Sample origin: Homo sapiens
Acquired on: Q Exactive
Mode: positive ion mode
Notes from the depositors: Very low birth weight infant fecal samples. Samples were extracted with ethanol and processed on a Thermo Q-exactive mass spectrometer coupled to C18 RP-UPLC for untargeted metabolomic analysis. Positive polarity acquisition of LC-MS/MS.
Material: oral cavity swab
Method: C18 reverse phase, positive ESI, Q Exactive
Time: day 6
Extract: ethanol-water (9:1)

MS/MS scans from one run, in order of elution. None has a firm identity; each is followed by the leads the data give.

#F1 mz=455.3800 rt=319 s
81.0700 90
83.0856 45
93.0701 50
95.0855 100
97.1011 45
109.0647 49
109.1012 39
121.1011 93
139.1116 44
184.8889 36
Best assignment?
Low-mass fragments fit 109.1012 C8H13+, 97.1011 C7H13+, 95.0855 C7H11+, 93.0701 C7H9+, 83.0856 C6H11+, 81.0700 C6H9+. Formula: undetermined. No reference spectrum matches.

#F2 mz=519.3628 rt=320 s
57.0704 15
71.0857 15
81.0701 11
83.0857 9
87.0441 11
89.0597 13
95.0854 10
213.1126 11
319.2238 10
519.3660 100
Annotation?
Low-mass fragments fit 95.0854 C7H11+, 89.0597 C4H9O2+, 87.0441 C4H7O2+, 83.0857 C6H11+, 81.0701 C6H9+, 71.0857 C5H11+, 57.0704 C4H9+. Possible markers: 89.0597 (polyethylene glycol unit). Formula candidates: C26H51N2O8+ 0.15. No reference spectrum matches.

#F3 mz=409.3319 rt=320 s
57.0703 17 C4H9+
71.0858 11 C5H11+
89.0599 10
93.0699 19 C7H9+
95.0492 61 C6H7O+
95.0852 8 C7H11+
107.0855 12 C8H11+
111.0805 100 C7H11O+
135.0804 44
153.0910 50 C9H13O2+
Annotation?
Ion C25H45O4+, likely [M+H]+ of C25H44O4; structure open.

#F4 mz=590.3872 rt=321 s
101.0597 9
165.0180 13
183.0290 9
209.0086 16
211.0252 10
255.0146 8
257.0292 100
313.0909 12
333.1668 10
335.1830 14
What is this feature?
Formula: undetermined. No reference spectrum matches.

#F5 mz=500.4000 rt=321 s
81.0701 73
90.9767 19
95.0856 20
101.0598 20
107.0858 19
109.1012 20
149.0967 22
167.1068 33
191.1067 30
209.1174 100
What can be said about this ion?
Low-mass fragments fit 109.1012 C8H13+, 107.0858 C8H11+, 95.0856 C7H11+, 81.0701 C6H9+. Formula: undetermined. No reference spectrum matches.

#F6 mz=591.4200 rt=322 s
57.0703 20 C4H9+
59.0495 20 C3H7O+
71.0857 19 C5H11+
81.0698 23 C6H9+
89.0596 31
95.0854 10 C7H11+
199.1326 41 C11H19O3+
335.1825 96
336.1859 21
591.4252 100 precursor
Annotation?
Best ion formula, uncertain: C35H59O7+. A better scan would help confirm this.
Possible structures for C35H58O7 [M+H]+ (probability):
- CCC(CCC(C)C1CCC2C3C(=O)C=C4CC(OC5OC(CO)C(O)C(O)C5O)CCC4(C)C3CCC12C)C(C)C, p=0.26
- other, p=0.74

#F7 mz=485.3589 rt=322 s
71.0858 34 C5H11+
81.0701 72 C6H9+
95.0857 42 C7H11+
99.0440 41 C5H7O2+
109.1012 37 C8H13+
151.0756 50 C9H11O2+
175.0754 68 C11H11O2+
193.0858 100 C11H13O3+
193.1223 39 C12H17O2+
211.0969 46 C11H15O4+
Annotation?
Best ion formula, uncertain: C31H49O4+. A better scan would help confirm this.

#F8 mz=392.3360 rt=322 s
57.0704 85 C4H9+
71.0858 46 C5H11+
73.0287 100 C3H5O2+
89.0598 60
113.0596 62 C6H9O2+
116.0529 77
149.0232 55
151.0968 38 C6H15O4+
172.1154 93
204.0880 25
What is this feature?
Ion C21H46NO5+, likely [M+NH4]+ of C21H42O5; structure open.
Possible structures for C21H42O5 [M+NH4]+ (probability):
- CCCCCCCCCCCCCCOCCOCCOCCOC=O (in silico), p=0.17
- other, p=0.83

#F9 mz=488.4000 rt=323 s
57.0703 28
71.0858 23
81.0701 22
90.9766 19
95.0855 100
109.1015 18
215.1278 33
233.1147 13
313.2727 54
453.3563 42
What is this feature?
Low-mass fragments fit 109.1015 C8H13+, 95.0855 C7H11+, 81.0701 C6H9+, 71.0858 C5H11+, 57.0703 C4H9+. Formula: undetermined. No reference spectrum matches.

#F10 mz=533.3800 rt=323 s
57.0704 21 C4H9+
89.0599 17
97.1012 30 C7H13+
125.0962 35
189.1121 31 C9H17O4+
227.1279 71 C12H19O4+
245.1386 32 C12H21O5+
327.2894 27 C20H39O3+
497.3835 27
533.3821 100 precursor
Best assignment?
Best ion formula, uncertain: C30H54NaO6+. A better scan would help confirm this.

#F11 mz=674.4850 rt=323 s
83.0857 68 C6H11+
97.1012 46 C7H13+
111.0805 35 C7H11O+
125.0962 62
175.0968 53 C8H15O4+
189.1122 52 C9H17O4+
213.1120 99 C11H17O4+
227.1279 100 C12H19O4+
383.2067 67
401.2183 48 C20H33O8+
What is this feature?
Best ion formula, uncertain: C36H68NO10+.

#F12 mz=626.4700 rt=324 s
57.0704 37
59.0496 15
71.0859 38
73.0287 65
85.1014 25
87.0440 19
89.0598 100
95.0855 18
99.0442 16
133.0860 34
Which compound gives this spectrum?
Low-mass fragments fit 95.0855 C7H11+, 89.0598 C4H9O2+, 87.0440 C4H7O2+, 85.1014 C6H13+, 73.0287 C3H5O2+, 71.0859 C5H11+, 59.0496 C3H7O+, 57.0704 C4H9+. Possible markers: 89.0598 (polyethylene glycol unit). Formula: undetermined. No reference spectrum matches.

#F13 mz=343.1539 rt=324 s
80.9480 3
89.0599 5
95.0855 3
105.0336 68 C7H5O+
106.0369 4
109.1012 2
133.0860 2
163.0755 100 C10H11O2+
164.0789 11
281.2465 4
Identity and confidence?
Tentatively Di(propylene glycol) dibenzoate, CC(COCC(C)OC(=O)c1ccccc1)OC(=O)c1ccccc1 (C20H22O5, [M+H]+).
Possible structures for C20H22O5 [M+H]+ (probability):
- Di(propylene glycol) dibenzoate, CC(COCC(C)OC(=O)c1ccccc1)OC(=O)c1ccccc1, p=0.61
- 2-(2-benzoyloxypropoxy)propyl benzoate, CC(COC(=O)c1ccccc1)OCC(C)OC(=O)c1ccccc1, p=0.11
- 3-(3-benzoyloxypropoxy)propyl benzoate, O=C(OCCCOCCCOC(=O)c1ccccc1)c1ccccc1, p=0.10
- 2-(1-benzoyloxypropan-2-yloxy)propyl benzoate, CC(COC(=O)c1ccccc1)OC(C)COC(=O)c1ccccc1, p=0.09
- other, p=0.09

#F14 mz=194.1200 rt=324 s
58.0656 15 C3H8N+
59.0496 5 C3H7O+
81.0701 5 C6H9+
85.0650 5 C5H9O+
89.0597 19
93.0699 5 C7H9+
135.0441 50 C8H7O2+
135.1167 5 C10H15+
136.0477 4
194.1174 100 precursor
Which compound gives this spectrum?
Ion C11H16NO2+, likely [M+H]+ of C11H15NO2; structure open.
Possible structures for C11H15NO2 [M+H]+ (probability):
- Butyl 4-aminobenzoate, CCCCOC(=O)c1ccc(N)cc1, p=0.20
- pentyl pyridine-4-carboxylate, CCCCCOC(=O)c1ccncc1, p=0.04
- other, p=0.76

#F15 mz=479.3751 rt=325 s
57.0703 29 C4H9+
71.0858 34 C5H11+
85.1012 21 C6H13+
89.0598 74
133.0860 37
223.1307 100 C11H20NaO3+
224.1347 12
239.1486 12
463.3990 10
479.3744 12 precursor
Best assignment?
Best ion formula, uncertain: C27H52NaO5+.

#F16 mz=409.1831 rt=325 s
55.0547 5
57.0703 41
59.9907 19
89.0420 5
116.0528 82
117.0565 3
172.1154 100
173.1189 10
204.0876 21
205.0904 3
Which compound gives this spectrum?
Best ion formula, uncertain: C16H34KO9+. This ion alone may not settle the call. Much of the strong signal is not assigned to this ion.

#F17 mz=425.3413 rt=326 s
57.0704 16 C4H9+
81.0700 19 C6H9+
95.0856 17 C7H11+
109.0651 10 C7H9O+
109.1011 12 C8H13+
121.1015 10
133.1012 11
180.9894 12
391.3563 12
425.3415 100 precursor
Annotation?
Best ion formula, uncertain: C29H45O2+.

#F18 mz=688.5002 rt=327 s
83.0856 15 C6H11+
97.1012 43 C7H13+
125.0962 62
171.1015 12 C9H15O3+
189.1122 54 C9H17O4+
227.1280 100 C12H19O4+
228.1311 11
397.2223 36
415.2328 25 C21H35O8+
483.3681 31 C28H51O6+
What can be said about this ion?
Best ion formula, uncertain: C37H70NO10+.

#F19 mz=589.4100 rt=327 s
57.0704 28 C4H9+
71.0859 43 C5H11+
73.0285 11 C3H5O2+
81.0701 10 C6H9+
85.1012 30 C6H13+
89.0600 55
133.0858 31
149.0964 17
333.1676 36 C17H26NaO5+
589.4073 100 precursor
Which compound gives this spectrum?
Best ion formula, uncertain: C33H58NaO7+. This ion alone may not settle the call.

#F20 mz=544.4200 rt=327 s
57.0704 46 C4H9+
71.0858 43 C5H11+
81.0700 76 C6H9+
95.0492 70 C6H7O+
95.0855 57 C7H11+
99.0441 48 C5H7O2+
123.0804 38
207.1015 100 C12H15O3+
225.1123 88 C12H17O4+
509.3805 48 C30H53O6+
Which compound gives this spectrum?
Ion C30H58NO7+, likely [M+NH4]+ of C30H54O7; structure open.

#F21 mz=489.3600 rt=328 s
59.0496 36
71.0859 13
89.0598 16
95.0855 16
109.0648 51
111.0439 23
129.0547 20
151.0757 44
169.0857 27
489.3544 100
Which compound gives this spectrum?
Low-mass fragments fit 95.0855 C7H11+, 89.0598 C4H9O2+, 71.0859 C5H11+, 59.0496 C3H7O+. Possible markers: 89.0598 (polyethylene glycol unit). Formula: undetermined. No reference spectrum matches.

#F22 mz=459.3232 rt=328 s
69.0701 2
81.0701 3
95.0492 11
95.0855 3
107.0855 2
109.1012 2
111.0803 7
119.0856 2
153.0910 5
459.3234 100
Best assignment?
Low-mass fragments fit 119.0856 C9H11+, 109.1012 C8H13+, 107.0855 C8H11+, 95.0855 C7H11+, 81.0701 C6H9+, 69.0701 C5H9+. Formula candidates: C25H48O5P+ 0.16; C32H43O2+ 0.12. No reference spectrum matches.

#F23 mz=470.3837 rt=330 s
81.0700 58 C6H9+
95.0856 27 C7H11+
109.1012 24 C8H13+
119.0856 92 C9H11+
133.1012 59
137.0963 58 C9H13O+
141.0547 34 C7H9O3+
161.0960 26 C11H13O+
179.1067 100 C11H15O2+
197.1172 40 C11H17O3+
Annotation?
Best ion formula, uncertain: C27H52NO5+. This ion alone may not settle the call.

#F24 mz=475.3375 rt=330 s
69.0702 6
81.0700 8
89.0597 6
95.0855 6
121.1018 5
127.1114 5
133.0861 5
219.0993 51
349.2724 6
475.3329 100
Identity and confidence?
Low-mass fragments fit 95.0855 C7H11+, 89.0597 C4H9O2+, 81.0700 C6H9+, 69.0702 C5H9+. Formula candidates: C24H47N2O7+ 0.10. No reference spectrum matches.

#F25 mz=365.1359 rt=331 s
57.0703 6 C4H9+
71.0859 3 C5H11+
73.0287 11 C3H5O2+
81.0699 6 C6H9+
89.0597 9
95.0855 6 C7H11+
97.1010 2 C7H13+
151.0962 7 C6H15O4+
243.0982 6 C13H16NaO3+
365.1361 100 precursor
Which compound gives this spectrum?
Tentatively Di(propylene glycol) dibenzoate, CC(COCC(C)OC(=O)c1ccccc1)OC(=O)c1ccccc1 (C20H22O5, [M+Na]+). This ion alone may not settle the call.

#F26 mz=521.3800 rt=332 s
57.0704 6 C4H9+
59.0495 11 C3H7O+
71.0860 5 C5H11+
73.0287 6 C3H5O2+
89.0598 7
95.0855 6 C7H11+
209.1149 13 C10H18NaO3+
265.1418 5
311.2937 9 C20H39O2+
521.3811 100 precursor
Identity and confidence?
Best ion formula, uncertain: C29H54NaO6+.

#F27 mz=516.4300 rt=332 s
57.0704 31 C4H9+
71.0859 32 C5H11+
81.0701 59 C6H9+
123.1168 67 C9H15+
187.1333 38 C10H19O3+
209.1171 27 C12H17O3+
243.1590 86 C13H23O4+
313.2733 100 C19H37O3+
314.2761 31
481.3889 54 C29H53O5+
Best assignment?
Best ion formula, uncertain: C29H58NO6+.

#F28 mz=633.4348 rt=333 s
57.0706 13 C4H9+
59.0496 53 C3H7O+
71.0860 34 C5H11+
85.1011 20 C6H13+
89.0598 54
117.0912 13 C6H13O2+
133.0863 25
235.0941 24
477.3549 30
633.4341 100 precursor
Which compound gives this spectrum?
Ion C32H66KO9+, likely [M+K]+ of C32H66O9; structure open. This ion alone may not settle the call.

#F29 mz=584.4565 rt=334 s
81.0702 44 C6H9+
99.0439 100 C5H7O2+
119.0857 44 C9H11+
121.1013 43
149.0959 64
151.0755 77 C9H11O2+
167.1067 51 C10H15O2+
183.1019 65 C10H15O3+
275.1640 47 C17H23O3+
293.1737 93 C17H25O4+
Which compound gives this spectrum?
Best ion formula, uncertain: C33H62NO7+. A better scan would help confirm this.

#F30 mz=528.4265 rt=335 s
57.0703 27 C4H9+
71.0858 27 C5H11+
81.0701 100 C6H9+
83.0493 43 C5H7O+
89.0598 53
101.0596 35 C5H9O2+
133.0859 23
167.1068 30 C10H15O2+
191.1065 48 C12H15O2+
209.1173 93 C12H17O3+
Identity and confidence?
Ion C30H58NO6+, likely [M+NH4]+ of C30H54O6; structure open.

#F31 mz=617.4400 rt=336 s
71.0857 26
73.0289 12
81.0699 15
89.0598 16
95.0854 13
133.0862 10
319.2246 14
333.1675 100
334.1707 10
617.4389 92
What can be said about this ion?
Low-mass fragments fit 95.0854 C7H11+, 89.0598 C4H9O2+, 81.0699 C6H9+, 73.0289 C3H5O2+, 71.0857 C5H11+. Possible markers: 89.0598 (polyethylene glycol unit). Formula: undetermined. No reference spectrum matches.

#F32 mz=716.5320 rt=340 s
83.0856 15 C6H11+
97.1012 43 C7H13+
107.0855 16 C8H11+
125.0962 62
171.1018 12 C9H15O3+
189.1121 47 C9H17O4+
227.1279 100 C12H19O4+
397.2220 49
415.2321 31 C21H35O8+
511.3993 31 C30H55O6+
What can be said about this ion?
Best ion formula, uncertain: C39H74NO10+.

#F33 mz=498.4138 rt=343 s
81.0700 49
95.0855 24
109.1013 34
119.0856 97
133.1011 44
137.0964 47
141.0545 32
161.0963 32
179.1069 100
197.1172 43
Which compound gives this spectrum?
Formula candidates: C29H56NO5+ 0.73. Under C29H56NO5+: fragments: 197.1172 C11H17O3+, 179.1069 C11H15O2+, 161.0963 C11H13O+, 141.0545 C7H9O3+, 137.0964 C9H13O+, 119.0856 C9H11+, 109.1013 C8H13+, 95.0855 C7H11+, 81.0700 C6H9+. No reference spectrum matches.

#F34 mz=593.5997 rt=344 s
71.0860 3
95.0855 3
183.1021 6
195.1013 3
309.3263 28 C20H41N2+
310.3092 100 C20H40NO+
311.3133 20
327.3364 16 C20H43N2O+
328.3385 2
593.5961 3 precursor
What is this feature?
[M+H]+ of C38H76N2O2; probably CCCCCCCCCCCCCCCCCC(=O)NCCNC(=O)CCCCCCCCCCCCCCCCC or a near isomer.
Possible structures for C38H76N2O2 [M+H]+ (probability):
- CCCCCCCCCCCCCCCCCC(=O)NCCNC(=O)CCCCCCCCCCCCCCCCC, p=0.74
- other, p=0.26
